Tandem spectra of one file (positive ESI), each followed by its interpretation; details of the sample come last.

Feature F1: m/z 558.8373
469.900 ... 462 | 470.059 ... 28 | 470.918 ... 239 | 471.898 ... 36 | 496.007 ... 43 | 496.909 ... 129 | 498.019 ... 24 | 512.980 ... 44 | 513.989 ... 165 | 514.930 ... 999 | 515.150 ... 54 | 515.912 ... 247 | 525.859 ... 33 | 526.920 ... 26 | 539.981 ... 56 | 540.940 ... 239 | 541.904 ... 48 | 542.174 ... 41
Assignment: Reads as inorganic or metal-containing ion. Eluted at 4.4 min.

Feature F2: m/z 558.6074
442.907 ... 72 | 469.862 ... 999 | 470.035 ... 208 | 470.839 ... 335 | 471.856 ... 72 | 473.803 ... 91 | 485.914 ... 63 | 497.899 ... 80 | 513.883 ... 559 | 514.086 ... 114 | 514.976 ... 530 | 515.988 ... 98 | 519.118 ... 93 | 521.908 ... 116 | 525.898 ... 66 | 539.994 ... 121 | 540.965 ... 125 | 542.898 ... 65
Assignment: Reads as inorganic or metal-containing ion. Eluted at 4.5 min.

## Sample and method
Source: Fungi
Instrument: amaZon X
Preparation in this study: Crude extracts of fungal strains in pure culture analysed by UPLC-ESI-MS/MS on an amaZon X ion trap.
Method: UPLC-ESI-MS/MS, amaZon X
Setting: root endosphere isolate
Material: crude extract of pure fungal culture
Title: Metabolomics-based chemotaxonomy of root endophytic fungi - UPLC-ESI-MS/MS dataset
Tags: Endophytes, Fungi
